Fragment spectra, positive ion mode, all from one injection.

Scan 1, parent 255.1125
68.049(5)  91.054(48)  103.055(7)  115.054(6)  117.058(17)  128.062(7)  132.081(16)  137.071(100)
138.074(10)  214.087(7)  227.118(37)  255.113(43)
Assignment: Ion formula probably C15H15N2O2+. Estimated probability 0.61. Elutes at 442 s.
Annotated peaks: 255.113: C15H15N2O2+ (precursor) | 227.118: C14H15N2O+ (CO lost) | 214.087: C13H12NO2+ (C2H3N lost) | 137.071: C7H9N2O+ | 132.081: C9H10N+ | 117.058: C8H7N+• | 115.054: C9H7+ | 103.055: C8H7+ | 91.054: C7H7+ | 68.049: C4H6N+

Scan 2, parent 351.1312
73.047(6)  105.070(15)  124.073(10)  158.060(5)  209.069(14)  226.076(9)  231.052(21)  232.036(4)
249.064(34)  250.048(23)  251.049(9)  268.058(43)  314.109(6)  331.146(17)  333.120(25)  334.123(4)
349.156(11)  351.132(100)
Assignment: Ion formula probably C18H20N2NaO4+. Estimated probability 0.59. Elutes at 443 s.
Annotated peaks: 351.132: C18H20N2NaO4+ (precursor) | 333.120: C18H18N2NaO3+ (H2O lost) | 268.058: C13H11NNaO4+ (C5H9N lost) | 250.048: C13H9NNaO3+ | 249.064: C13H10N2NaO2+ | 232.036: C13H7NNaO2+ | 231.052: C13H8N2NaO+ | 209.069: C11H10N2NaO+ | 158.060: C10H8NO+ | 124.073: C5H11NNaO+ | 105.070: C8H9+

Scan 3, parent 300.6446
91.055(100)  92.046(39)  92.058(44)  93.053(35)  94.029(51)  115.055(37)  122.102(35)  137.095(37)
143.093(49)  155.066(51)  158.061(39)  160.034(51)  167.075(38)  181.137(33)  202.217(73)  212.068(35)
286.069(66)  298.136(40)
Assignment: Low-mass fragments fit 94.029 C5H4NO+, 91.055 C7H7+. Elutes at 443 s.

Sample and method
Organism: Talaromyces amestolkiae
Acquired on: impact II
Preparation in this study: Fungal extracts analyzed on a Bruker Impact II QTOF mass spectrometer.
Study design: A set of extracts from Amazonian fungal strains (endophytes, soil and sediment fungi) analyzed by LC-MS on an Impact II instrument. Runs are different species, with no treatment groups.
Sample: material: fungal extract
Title: Set of Amazonian fungal strains part 3
Repository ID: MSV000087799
